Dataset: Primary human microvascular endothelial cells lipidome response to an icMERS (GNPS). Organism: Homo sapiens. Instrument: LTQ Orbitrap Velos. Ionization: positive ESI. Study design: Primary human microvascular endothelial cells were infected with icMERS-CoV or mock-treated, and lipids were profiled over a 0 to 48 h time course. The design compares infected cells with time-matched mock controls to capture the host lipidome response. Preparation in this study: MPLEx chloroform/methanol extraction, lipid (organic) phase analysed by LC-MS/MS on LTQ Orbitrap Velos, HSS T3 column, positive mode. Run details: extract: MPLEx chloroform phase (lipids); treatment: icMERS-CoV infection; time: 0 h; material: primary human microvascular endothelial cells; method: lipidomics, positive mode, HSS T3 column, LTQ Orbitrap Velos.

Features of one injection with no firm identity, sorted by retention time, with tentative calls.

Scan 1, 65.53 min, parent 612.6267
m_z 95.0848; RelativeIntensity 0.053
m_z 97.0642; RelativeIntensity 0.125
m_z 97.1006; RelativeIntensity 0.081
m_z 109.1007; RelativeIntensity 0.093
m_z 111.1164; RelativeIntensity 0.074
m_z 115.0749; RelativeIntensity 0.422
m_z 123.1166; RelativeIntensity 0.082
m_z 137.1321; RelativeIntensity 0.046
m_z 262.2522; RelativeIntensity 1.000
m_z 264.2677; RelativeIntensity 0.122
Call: Tentative formulas, best first: C39H82NO3+ (93% of fragment height). Assuming C39H82NO3+: fragments: 264.2677 C18H34N+, 262.2522 C18H32N+, 137.1321 C10H17+, 123.1166 C9H15+, 115.0749 C6H11O2+, 111.1164 C8H15+, 109.1007 C8H13+, 97.1006 C7H13+, 97.0642 C6H9O+, 95.0848 C7H11+. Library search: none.

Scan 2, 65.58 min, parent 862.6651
m_z 311.2672; RelativeIntensity 0.014
m_z 389.2843; RelativeIntensity 0.214; annotation C28H37O+
m_z 472.3702; RelativeIntensity 0.028
m_z 474.3694; RelativeIntensity 1.000
m_z 475.0591; RelativeIntensity 0.029
m_z 500.3845; RelativeIntensity 0.024
m_z 721.7094; RelativeIntensity 0.051
m_z 844.7447; RelativeIntensity 0.138
Call: Composition C51H93NO7P+; not identified further. Class: Glycerophospholipids. A better scan would help confirm this. (p = 0.93)

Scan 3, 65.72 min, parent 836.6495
m_z 184.0518; RelativeIntensity 0.027
m_z 363.2996; RelativeIntensity 0.130; annotation C20H44O3P+
m_z 389.3654; RelativeIntensity 0.085
m_z 446.3975; RelativeIntensity 0.049; annotation C29H52NO2+
m_z 448.3998; RelativeIntensity 0.316
m_z 474.4206; RelativeIntensity 1.000
m_z 651.6209; RelativeIntensity 0.167
m_z 695.7518; RelativeIntensity 0.078
m_z 793.7220; RelativeIntensity 0.035
m_z 818.8057; RelativeIntensity 0.196
Call: Tentative composition C49H91NO7P+. A better scan would help confirm this. (p = 0.77)

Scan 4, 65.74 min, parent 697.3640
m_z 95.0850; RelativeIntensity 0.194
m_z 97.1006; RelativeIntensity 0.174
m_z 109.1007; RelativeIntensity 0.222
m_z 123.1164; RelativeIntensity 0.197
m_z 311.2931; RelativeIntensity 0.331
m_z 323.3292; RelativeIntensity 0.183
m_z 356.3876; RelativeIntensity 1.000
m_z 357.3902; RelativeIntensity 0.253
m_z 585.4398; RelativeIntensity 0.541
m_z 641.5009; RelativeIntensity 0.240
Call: By mass alone: 123.1164 C9H15+, 109.1007 C8H13+, 97.1006 C7H13+, 95.0850 C7H11+. Formula: undetermined. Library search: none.

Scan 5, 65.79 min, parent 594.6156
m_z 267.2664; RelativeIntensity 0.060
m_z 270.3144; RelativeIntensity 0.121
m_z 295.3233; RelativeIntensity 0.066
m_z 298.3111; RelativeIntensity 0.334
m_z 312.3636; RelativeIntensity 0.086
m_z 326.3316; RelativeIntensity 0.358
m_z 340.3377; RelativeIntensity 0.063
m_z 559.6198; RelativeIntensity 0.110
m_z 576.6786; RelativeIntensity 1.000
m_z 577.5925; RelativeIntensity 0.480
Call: Tentative composition C39H80NO2+.

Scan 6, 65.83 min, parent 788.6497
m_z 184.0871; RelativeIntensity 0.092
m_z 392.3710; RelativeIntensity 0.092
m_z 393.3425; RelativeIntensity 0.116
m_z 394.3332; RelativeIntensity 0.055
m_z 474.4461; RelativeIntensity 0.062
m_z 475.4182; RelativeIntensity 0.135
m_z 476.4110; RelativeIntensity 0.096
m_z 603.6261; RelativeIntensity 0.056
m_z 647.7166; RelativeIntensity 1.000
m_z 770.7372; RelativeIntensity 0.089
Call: Composition C45H91NO7P+; not identified further. A better scan would help confirm this. Much of the strong signal is not assigned to this ion.

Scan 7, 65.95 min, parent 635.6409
m_z 95.0850; RelativeIntensity 0.564; annotation C7H11+
m_z 97.1006; RelativeIntensity 0.652; annotation C7H13+
m_z 109.1008; RelativeIntensity 0.592; annotation C8H13+
m_z 111.1162; RelativeIntensity 0.840; annotation C8H15+
m_z 123.1164; RelativeIntensity 1.000; annotation C9H15+
m_z 245.1158; RelativeIntensity 0.393
m_z 316.8077; RelativeIntensity 0.297
m_z 366.3362; RelativeIntensity 0.656; annotation C23H44NO2+
m_z 391.2665; RelativeIntensity 0.347
m_z 617.6412; RelativeIntensity 0.392
Call: Tentative composition C41H83N2O2+. This ion alone may not settle the call. (p = 0.60)

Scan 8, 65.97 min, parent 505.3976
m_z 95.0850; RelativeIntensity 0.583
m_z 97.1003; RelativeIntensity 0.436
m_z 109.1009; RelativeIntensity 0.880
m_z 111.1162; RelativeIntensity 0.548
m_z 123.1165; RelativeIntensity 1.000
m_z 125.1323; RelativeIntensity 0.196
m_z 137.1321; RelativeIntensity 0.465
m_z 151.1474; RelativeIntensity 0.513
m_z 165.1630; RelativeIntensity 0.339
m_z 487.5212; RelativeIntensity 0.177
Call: By mass alone: 165.1630 C12H21+, 151.1474 C11H19+, 137.1321 C10H17+, 125.1323 C9H17+, 123.1165 C9H15+, 111.1162 C8H15+, 109.1009 C8H13+, 97.1003 C7H13+, 95.0850 C7H11+. Formula: undetermined. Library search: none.

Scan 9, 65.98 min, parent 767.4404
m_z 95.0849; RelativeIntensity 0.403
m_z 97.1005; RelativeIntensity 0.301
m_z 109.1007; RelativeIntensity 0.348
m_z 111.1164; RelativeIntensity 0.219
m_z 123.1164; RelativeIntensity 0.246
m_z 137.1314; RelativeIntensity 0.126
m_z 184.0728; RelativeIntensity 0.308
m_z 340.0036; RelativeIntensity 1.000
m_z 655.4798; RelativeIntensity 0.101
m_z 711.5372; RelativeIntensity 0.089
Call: By mass alone: 137.1314 C10H17+, 123.1164 C9H15+, 111.1164 C8H15+, 109.1007 C8H13+, 97.1005 C7H13+, 95.0849 C7H11+. Formula: undetermined. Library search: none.

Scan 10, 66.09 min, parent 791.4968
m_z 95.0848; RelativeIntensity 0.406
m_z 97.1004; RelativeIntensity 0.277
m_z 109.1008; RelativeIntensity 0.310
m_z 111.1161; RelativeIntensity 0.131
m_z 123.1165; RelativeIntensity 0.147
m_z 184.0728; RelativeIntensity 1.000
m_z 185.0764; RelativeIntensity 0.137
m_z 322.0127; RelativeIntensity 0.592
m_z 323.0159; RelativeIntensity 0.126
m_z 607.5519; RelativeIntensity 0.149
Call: By mass alone: 123.1165 C9H15+, 111.1161 C8H15+, 109.1008 C8H13+, 97.1004 C7H13+, 95.0848 C7H11+. Formula: undetermined. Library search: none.

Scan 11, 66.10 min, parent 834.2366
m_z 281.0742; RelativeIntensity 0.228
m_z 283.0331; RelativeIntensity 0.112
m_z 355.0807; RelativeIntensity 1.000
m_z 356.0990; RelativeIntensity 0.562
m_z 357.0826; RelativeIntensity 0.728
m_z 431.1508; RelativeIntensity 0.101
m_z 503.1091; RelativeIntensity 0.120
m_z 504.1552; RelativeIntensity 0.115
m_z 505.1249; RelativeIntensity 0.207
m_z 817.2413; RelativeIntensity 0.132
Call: Reads as siloxane background ion. A better scan would help confirm this. (p = 0.93)

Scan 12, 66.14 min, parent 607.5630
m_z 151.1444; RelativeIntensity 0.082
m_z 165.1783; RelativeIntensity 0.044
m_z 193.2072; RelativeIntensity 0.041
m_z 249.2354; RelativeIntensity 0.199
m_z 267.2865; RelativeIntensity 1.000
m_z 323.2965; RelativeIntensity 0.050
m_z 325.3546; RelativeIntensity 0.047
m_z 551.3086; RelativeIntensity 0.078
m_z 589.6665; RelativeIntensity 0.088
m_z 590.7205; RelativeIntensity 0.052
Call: Tentative composition C39H75O4+. A better scan would help confirm this.

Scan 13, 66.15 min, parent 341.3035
m_z 95.0849; RelativeIntensity 0.128; annotation C7H11+
m_z 97.1006; RelativeIntensity 0.061; annotation C7H13+
m_z 103.0748; RelativeIntensity 0.018; annotation C5H11O2+
m_z 109.1007; RelativeIntensity 0.093; annotation C8H13+
m_z 111.1163; RelativeIntensity 0.034; annotation C8H15+
m_z 123.1164; RelativeIntensity 0.049; annotation C9H15+
m_z 137.1320; RelativeIntensity 0.021; annotation C10H17+
m_z 267.2673; RelativeIntensity 0.025; annotation C18H35O+
m_z 285.2779; RelativeIntensity 0.118; annotation C18H37O2+
m_z 341.3039; RelativeIntensity 1.000; annotation C21H41O3+ precursor
Call: Probably MG 18:0, C21H42O4, as [M+H-H2O]+. (p = 0.83)

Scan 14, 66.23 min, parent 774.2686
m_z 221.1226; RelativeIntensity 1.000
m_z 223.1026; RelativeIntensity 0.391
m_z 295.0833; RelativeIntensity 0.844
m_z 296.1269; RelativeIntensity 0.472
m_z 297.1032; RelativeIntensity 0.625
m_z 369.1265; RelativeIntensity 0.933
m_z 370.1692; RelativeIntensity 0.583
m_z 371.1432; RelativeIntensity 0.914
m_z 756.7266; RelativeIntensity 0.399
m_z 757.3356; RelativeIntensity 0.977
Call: Reads as siloxane background ion. A better scan would help confirm this. (p = 0.93)

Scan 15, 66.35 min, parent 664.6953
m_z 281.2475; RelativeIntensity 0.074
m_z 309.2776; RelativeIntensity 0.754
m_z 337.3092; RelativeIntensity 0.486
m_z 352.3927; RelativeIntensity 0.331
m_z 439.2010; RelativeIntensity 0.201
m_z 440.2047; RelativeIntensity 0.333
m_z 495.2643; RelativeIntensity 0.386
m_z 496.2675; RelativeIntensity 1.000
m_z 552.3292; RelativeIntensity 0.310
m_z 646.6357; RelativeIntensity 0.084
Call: Formula: undetermined. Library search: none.

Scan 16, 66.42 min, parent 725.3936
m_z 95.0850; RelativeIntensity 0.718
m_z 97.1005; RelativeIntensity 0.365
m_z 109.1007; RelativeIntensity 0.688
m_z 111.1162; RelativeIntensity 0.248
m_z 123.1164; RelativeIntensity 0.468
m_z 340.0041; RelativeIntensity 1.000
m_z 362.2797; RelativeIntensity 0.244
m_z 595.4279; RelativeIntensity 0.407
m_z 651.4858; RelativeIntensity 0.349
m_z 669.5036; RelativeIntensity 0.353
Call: By mass alone: 123.1164 C9H15+, 111.1162 C8H15+, 109.1007 C8H13+, 97.1005 C7H13+, 95.0850 C7H11+. Formula: undetermined. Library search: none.

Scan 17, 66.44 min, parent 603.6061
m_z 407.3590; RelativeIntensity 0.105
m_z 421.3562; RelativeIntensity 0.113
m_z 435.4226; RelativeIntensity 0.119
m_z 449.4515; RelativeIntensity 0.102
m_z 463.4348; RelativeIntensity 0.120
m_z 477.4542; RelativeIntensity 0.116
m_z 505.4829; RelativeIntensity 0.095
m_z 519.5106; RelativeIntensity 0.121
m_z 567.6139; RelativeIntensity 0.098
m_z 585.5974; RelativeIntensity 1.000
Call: Neutral losses: H2O to 585.5974. Tentative formulas, best first: C41H79O2+ (25% of fragment height). Assuming C41H79O2+: main product ions: 585.5974 C41H77O+, 519.5106 C35H67O2+. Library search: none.

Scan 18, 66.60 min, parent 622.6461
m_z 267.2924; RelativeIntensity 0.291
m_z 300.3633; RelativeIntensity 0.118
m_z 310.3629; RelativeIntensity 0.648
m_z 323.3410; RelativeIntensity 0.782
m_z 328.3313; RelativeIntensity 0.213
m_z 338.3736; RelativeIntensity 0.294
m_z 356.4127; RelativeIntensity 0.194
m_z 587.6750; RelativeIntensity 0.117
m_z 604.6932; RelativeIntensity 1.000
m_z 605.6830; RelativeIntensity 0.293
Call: Tentative composition C41H84NO2+. A better scan would help confirm this.

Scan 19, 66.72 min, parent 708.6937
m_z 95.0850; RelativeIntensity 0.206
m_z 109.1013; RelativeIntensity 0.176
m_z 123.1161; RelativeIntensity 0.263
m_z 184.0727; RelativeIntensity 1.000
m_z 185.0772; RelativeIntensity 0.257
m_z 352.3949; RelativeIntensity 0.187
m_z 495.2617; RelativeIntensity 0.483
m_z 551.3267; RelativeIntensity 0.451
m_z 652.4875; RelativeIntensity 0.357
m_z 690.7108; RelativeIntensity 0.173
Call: By mass alone: 123.1161 C9H15+, 109.1013 C8H13+, 95.0850 C7H11+. Formula: undetermined. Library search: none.

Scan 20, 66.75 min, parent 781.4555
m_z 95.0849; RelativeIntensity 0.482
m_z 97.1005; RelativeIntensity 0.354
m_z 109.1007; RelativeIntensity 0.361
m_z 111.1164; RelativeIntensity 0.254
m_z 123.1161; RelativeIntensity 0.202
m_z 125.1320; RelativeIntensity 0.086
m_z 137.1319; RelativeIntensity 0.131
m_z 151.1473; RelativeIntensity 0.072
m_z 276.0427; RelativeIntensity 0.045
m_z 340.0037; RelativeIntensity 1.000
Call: By mass alone: 151.1473 C11H19+, 137.1319 C10H17+, 125.1320 C9H17+, 123.1161 C9H15+, 111.1164 C8H15+, 109.1007 C8H13+, 97.1005 C7H13+, 95.0849 C7H11+. Formula: undetermined. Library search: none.

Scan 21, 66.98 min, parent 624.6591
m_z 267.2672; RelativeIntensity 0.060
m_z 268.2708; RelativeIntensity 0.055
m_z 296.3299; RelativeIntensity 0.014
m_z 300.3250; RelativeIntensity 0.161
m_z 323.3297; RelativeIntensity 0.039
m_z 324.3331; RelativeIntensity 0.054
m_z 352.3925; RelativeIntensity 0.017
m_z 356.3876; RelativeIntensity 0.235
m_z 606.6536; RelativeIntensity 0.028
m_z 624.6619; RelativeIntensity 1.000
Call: Tentative formulas, best first: C41H86NO2+ (75% of fragment height). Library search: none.

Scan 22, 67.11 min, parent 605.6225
m_z 95.0849; RelativeIntensity 0.749; annotation C7H11+
m_z 97.1005; RelativeIntensity 0.452; annotation C7H13+
m_z 107.0850; RelativeIntensity 0.244; annotation C8H11+
m_z 109.1006; RelativeIntensity 1.000; annotation C8H13+
m_z 111.1163; RelativeIntensity 0.272; annotation C8H15+
m_z 121.1006; RelativeIntensity 0.383; annotation C9H13+
m_z 123.1163; RelativeIntensity 0.496; annotation C9H15+
m_z 135.1164; RelativeIntensity 0.255; annotation C10H15+
m_z 137.1320; RelativeIntensity 0.257; annotation C10H17+
m_z 149.1319; RelativeIntensity 0.375; annotation C11H17+
Call: C41H81O2+; most likely C41H80O2 as [M+H]+. No structure assigned. (p = 0.76)

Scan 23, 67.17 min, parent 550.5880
m_z 242.2472; RelativeIntensity 0.019; annotation C15H32NO+
m_z 270.2782; RelativeIntensity 0.016; annotation C17H36NO+
m_z 284.2940; RelativeIntensity 0.194; annotation C18H38NO+
m_z 294.3144; RelativeIntensity 0.017; annotation C20H40N+
m_z 296.3305; RelativeIntensity 0.017; annotation C20H42N+
m_z 298.3094; RelativeIntensity 0.026; annotation C19H40NO+
m_z 300.3251; RelativeIntensity 0.018; annotation C19H42NO+
m_z 326.3407; RelativeIntensity 0.017; annotation C21H44NO+
m_z 532.5821; RelativeIntensity 0.015; annotation C37H74N+
m_z 550.5886; RelativeIntensity 1.000; annotation C37H76NO+ precursor
Call: Tentative composition C37H76NO+. A better scan would help confirm this. (p = 0.77)

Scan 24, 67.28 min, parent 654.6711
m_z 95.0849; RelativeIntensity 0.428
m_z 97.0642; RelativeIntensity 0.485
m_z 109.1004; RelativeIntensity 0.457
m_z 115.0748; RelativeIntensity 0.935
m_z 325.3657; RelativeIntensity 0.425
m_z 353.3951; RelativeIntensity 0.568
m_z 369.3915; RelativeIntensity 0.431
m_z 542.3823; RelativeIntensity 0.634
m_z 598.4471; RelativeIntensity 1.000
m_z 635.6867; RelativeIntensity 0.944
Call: Tentative composition C42H88NO3+. A better scan would help confirm this.

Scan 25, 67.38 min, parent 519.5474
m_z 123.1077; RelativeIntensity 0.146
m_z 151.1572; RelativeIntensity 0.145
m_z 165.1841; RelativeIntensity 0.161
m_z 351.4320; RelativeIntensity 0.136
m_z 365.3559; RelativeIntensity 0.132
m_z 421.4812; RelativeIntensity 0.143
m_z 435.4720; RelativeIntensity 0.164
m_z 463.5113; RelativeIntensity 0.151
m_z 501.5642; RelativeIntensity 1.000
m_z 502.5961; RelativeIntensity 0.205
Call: Tentative composition C36H71O+. A better scan would help confirm this. Much of the strong signal is not assigned to this ion.

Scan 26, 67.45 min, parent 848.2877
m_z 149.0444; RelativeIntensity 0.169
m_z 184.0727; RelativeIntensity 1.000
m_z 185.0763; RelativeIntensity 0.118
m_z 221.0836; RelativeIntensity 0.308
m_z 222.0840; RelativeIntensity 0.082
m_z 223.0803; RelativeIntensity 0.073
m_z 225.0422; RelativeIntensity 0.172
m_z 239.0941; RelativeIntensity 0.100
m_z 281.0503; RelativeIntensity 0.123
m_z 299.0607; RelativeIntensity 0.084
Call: Reads as siloxane background ion. (p = 0.95)

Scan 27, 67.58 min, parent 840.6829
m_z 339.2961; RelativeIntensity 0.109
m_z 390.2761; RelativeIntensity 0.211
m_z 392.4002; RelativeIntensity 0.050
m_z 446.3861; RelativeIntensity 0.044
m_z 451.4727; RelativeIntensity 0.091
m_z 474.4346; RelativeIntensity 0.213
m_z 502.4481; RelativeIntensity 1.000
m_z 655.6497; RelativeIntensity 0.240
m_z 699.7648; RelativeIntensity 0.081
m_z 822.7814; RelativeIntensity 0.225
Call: C49H95NO7P+; most likely C49H94NO7P as [M+H]+. No structure assigned. Class: Glycerophospholipids. A better scan would help confirm this. (p = 0.91)

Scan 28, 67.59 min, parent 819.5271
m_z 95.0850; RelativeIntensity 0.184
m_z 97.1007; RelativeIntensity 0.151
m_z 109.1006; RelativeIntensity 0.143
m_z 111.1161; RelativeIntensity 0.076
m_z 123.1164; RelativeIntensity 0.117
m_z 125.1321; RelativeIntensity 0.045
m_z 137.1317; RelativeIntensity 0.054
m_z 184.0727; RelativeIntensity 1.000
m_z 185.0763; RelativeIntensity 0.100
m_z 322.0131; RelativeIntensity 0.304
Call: By mass alone: 137.1317 C10H17+, 123.1164 C9H15+, 111.1161 C8H15+, 109.1006 C8H13+, 97.1007 C7H13+, 95.0850 C7H11+. Formula: undetermined. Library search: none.

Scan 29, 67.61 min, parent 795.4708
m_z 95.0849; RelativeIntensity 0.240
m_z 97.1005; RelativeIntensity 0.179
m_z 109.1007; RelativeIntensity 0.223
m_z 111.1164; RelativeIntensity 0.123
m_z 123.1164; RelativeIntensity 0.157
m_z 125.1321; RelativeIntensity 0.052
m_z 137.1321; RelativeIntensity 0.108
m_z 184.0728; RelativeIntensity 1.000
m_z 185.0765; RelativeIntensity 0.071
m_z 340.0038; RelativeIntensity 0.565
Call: By mass alone: 137.1321 C10H17+, 125.1321 C9H17+, 123.1164 C9H15+, 111.1164 C8H15+, 109.1007 C8H13+, 97.1005 C7H13+, 95.0849 C7H11+. Formula: undetermined. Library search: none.

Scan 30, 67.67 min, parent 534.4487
m_z 95.0851; RelativeIntensity 0.463; annotation C7H11+
m_z 97.1005; RelativeIntensity 1.000; annotation C7H13+
m_z 109.1009; RelativeIntensity 0.621; annotation C8H13+
m_z 111.1165; RelativeIntensity 0.872; annotation C8H15+
m_z 123.1166; RelativeIntensity 0.948; annotation C9H15+
m_z 151.1481; RelativeIntensity 0.453; annotation C11H19+
m_z 296.3295; RelativeIntensity 0.619; annotation C20H42N+
m_z 308.3280; RelativeIntensity 0.719
m_z 378.4149; RelativeIntensity 0.491
m_z 516.5602; RelativeIntensity 0.703
Call: Tentative composition C33H60NO4+. (p = 0.64)

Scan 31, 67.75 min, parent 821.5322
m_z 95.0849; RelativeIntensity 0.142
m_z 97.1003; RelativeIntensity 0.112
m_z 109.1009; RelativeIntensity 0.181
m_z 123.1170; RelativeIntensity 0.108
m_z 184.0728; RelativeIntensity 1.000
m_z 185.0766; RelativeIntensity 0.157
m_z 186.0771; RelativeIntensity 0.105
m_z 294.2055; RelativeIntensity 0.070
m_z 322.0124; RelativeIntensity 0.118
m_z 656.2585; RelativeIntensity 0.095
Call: By mass alone: 123.1170 C9H15+, 109.1009 C8H13+, 97.1003 C7H13+, 95.0849 C7H11+. Formula: undetermined. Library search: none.

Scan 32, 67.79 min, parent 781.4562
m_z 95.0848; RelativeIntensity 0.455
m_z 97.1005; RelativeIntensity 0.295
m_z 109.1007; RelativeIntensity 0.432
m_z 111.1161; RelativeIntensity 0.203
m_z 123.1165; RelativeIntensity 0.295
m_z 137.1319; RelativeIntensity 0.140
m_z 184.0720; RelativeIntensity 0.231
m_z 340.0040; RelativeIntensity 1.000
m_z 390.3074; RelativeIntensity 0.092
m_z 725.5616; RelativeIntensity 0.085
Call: By mass alone: 137.1319 C10H17+, 123.1165 C9H15+, 111.1161 C8H15+, 109.1007 C8H13+, 97.1005 C7H13+, 95.0848 C7H11+. Formula: undetermined. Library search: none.

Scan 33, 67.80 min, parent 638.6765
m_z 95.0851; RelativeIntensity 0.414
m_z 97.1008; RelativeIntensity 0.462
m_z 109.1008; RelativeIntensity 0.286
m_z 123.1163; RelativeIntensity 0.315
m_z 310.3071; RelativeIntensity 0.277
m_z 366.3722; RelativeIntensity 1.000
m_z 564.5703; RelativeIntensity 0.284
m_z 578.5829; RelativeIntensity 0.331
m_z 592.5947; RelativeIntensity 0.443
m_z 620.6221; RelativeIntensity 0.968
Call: Tentative composition C42H88NO2+. A better scan would help confirm this.

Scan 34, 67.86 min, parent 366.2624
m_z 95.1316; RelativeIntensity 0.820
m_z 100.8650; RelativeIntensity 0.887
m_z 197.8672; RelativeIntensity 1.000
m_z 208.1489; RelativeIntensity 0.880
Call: Tentative composition C21H36NO4+.
